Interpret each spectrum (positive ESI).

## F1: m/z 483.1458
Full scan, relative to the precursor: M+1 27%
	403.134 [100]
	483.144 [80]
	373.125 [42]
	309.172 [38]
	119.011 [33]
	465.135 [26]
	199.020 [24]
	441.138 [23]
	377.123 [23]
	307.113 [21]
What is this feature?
Neutral losses: H2O to 465.135, C2H2O to 441.138, C6H8O6 to 307.113. Retention 4.1 min. Collision energy 15.

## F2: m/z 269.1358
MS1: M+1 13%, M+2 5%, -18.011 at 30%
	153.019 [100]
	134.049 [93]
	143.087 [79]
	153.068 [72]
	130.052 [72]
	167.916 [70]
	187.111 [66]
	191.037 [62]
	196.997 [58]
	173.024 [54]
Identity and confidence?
Unassigned. Retention 4.2 min. Collision energy 15.

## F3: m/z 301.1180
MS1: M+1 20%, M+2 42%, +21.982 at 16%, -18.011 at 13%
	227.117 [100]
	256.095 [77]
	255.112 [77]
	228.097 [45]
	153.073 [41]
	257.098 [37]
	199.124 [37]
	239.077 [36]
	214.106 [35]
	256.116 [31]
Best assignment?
Tentative composition C16H17N2O4+. Retention 4.2 min. Collision energy 15.
Annotated peaks: 199.124: C13H15N2+ (loss of C3H2O4) | 227.117: C14H15N2O+ (loss of C2H2O3) | 255.112: C15H15N2O2+ (loss of CH2O2) | 256.095: C15H14NO3+ (loss of CH3NO)

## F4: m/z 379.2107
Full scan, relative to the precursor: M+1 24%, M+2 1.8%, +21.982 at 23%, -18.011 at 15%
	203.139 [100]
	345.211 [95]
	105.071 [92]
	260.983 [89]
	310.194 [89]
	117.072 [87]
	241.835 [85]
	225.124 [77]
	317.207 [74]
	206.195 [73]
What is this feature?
Tentative composition C21H31O6+. A better scan would help confirm this. Much of the strong signal is not assigned to this ion. Retention 4.2 min. Collision energy 15.

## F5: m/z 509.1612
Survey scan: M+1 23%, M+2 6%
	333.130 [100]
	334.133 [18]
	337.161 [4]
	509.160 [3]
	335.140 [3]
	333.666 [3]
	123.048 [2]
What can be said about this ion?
Tentative composition C22H30NaO12+. A better scan would help confirm this. Retention 4.3 min. Collision energy 15.
Annotated peaks: 333.130: C16H22NaO6+ (loss of C6H8O6) | 337.161: C16H26NaO6+ (loss of C6H4O6) | 509.160: C22H30NaO12+ (precursor)

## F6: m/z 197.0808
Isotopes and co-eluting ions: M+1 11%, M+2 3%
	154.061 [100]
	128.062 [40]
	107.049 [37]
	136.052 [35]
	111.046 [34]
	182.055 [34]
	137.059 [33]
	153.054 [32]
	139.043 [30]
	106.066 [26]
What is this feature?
The ion is C10H13O4+. Retention 4.3 min. Collision energy 15.

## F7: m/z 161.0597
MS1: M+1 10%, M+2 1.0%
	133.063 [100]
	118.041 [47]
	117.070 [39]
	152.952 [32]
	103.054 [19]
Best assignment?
C10H9O2+; most likely C10H8O2 as [M+H]+. No structure assigned. Retention 4.3 min. Collision energy 15.

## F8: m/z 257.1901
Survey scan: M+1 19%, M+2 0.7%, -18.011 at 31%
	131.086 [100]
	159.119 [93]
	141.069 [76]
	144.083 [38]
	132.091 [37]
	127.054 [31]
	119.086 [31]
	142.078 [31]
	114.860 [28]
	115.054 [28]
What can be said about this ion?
Tentative composition C18H25O+. Retention 4.4 min. Collision energy 15.
Annotated peaks: 115.054: C9H7+ (loss of C9H18O) | 119.086: C9H11+ (loss of C9H14O) | 127.054: C10H7+ (loss of C8H18O) | 131.086: C10H11+ (loss of C8H14O) | 141.069: C11H9+ (loss of C7H16O)

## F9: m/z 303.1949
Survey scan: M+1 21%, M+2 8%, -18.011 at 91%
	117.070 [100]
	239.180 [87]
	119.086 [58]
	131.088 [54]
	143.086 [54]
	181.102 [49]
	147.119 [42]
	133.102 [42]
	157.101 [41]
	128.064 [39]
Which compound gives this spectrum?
Neutral losses: CH2O2 + H2O to 239.180. Fragments with one fitting formula: 157.101 C12H13+, 143.086 C11H11+, 133.102 C10H13+, 119.086 C9H11+. Retention 4.4 min. Collision energy 15.

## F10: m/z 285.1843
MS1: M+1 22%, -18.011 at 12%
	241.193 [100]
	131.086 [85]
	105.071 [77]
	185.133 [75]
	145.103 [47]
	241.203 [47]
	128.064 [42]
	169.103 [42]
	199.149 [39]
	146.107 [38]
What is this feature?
The ion is C19H25O2+. Much of the strong signal is not assigned to this ion. Retention 4.4 min. Collision energy 15.

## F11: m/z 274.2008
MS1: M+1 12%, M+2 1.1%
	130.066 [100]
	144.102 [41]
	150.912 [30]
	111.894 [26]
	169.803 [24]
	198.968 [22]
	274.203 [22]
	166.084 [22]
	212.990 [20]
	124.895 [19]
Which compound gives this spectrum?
No confident match or formula. Retention 4.4 min. Collision energy 15.

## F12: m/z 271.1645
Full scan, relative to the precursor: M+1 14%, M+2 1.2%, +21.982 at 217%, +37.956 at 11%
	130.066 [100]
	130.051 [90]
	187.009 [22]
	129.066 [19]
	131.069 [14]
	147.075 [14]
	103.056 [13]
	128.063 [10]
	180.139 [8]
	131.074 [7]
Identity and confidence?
C13H23N2O4+; most likely C13H22N2O4 as [M+H]+. No structure assigned. Class: Carboxylic acids and derivatives. Retention 4.5 min. Collision energy 15.
Annotated peaks: 129.066: C5H9N2O2+ (loss of C8H14O2) | 130.051: C5H8NO3+ (loss of C8H15NO) | 130.066: C9H8N+ (loss of C4H15NO4) | 147.075: C5H11N2O3+ (loss of C8H12O) | 180.139: C11H18NO+ (loss of C2H5NO3)

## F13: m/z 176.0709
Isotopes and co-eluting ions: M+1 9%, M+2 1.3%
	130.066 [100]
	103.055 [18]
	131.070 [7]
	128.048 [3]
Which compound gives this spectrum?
[M+H]+ of C10H9NO2; best candidate, uncertain: Indole-3-acetic acid, O=C(O)Cc1c[nH]c2ccccc12. Class: Indoles and derivatives. Retention 4.5 min. Collision energy 15.
Chance of each structure for C10H9NO2 [M+H]+: Indole-3-acetic acid, O=C(O)Cc1c[nH]c2ccccc12 0.56 | something else 0.44
Annotated peaks: 103.055: C8H7+ (loss of C2H3NO2) | 130.066: C9H8N+ (loss of CH2O2)

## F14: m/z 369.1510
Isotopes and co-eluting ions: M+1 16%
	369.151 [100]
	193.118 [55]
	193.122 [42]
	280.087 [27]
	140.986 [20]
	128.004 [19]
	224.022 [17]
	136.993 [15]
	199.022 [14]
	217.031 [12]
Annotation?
Tentative composition C16H26NaO8+. A better scan would help confirm this. Retention 4.5 min. Collision energy 15.

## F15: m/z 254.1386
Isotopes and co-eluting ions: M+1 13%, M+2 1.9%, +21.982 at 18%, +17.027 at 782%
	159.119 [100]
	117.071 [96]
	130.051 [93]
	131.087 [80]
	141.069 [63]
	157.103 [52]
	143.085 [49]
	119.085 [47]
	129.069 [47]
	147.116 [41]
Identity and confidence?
The ion is C13H20NO4+. Another ion of the same compound would help confirm this. Retention 4.5 min. Collision energy 15.

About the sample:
Mass spectrometer: Waters SYNAPT G2-S
